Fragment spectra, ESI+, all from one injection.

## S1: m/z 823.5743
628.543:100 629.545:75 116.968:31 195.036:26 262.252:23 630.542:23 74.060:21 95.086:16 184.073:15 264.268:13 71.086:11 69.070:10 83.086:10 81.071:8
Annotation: Small ions: 95.086 C7H11+, 83.086 C6H11+, 81.071 C6H9+, 74.060 C3H8NO+, 71.086 C5H11+, 69.070 C5H9+. Eluted at 17.0 min.

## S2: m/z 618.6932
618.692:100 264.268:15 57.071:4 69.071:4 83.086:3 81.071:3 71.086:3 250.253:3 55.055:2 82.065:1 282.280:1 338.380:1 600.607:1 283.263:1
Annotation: Small ions: 83.086 C6H11+, 82.065 C5H8N+, 81.071 C6H9+, 71.086 C5H11+, 57.071 C4H9+. Eluted at 17.0 min.

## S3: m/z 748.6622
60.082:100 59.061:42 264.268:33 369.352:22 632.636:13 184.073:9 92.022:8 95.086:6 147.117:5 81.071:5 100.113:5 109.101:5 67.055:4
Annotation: Small ions: 147.117 C11H15+, 100.113 C6H14N+, 95.086 C7H11+, 81.071 C6H9+. Eluted at 17.2 min.

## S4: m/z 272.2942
272.294:100[precursor] 92.022:14 57.071:11[C4H9+] 71.086:11[C5H11+] 85.102:3[C6H13+] 93.869:2 53.005:2
Annotation: Ion formula probably C17H38NO+. May be an in-source fragment. Eluted at 18.0 min.

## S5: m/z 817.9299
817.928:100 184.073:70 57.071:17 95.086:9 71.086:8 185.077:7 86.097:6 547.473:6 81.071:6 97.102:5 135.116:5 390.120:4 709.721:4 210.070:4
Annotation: Small ions: 97.102 C7H13+, 95.086 C7H11+, 86.097 C5H12N+, 81.071 C6H9+, 71.086 C5H11+, 57.071 C4H9+. Eluted at 19.7 min.

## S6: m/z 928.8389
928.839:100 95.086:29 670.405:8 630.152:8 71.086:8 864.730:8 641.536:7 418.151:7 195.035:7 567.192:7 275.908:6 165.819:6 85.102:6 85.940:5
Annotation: Ion formula probably C60H111O6+. What was isolated is the M+1 isotope of that ion. Eluted at 19.9 min.

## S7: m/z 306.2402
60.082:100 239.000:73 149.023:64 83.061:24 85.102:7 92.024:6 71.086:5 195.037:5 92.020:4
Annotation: Small ions: 92.024 C4H2N3+, 85.102 C6H13+, 83.061 C4H7N2+, 71.086 C5H11+. Eluted at 20.0 min.

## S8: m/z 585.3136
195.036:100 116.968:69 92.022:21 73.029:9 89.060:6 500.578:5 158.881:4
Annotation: Small ions: 89.060 C4H9O2+, 73.029 C3H5O2+. Eluted at 21.8 min.

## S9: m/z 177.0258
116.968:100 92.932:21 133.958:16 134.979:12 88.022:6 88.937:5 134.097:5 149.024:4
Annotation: Reads as inorganic or metal-containing ion. Eluted at 23.5 min.

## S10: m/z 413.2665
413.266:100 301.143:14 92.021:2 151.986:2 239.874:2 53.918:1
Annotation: Ion C24H38NaO4+, likely [M+Na]+ of C24H38O4; structure open. Eluted at 25.0 min.

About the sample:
Species: Homo sapiens
Mass spectrometer: Q-Exactive MS
Study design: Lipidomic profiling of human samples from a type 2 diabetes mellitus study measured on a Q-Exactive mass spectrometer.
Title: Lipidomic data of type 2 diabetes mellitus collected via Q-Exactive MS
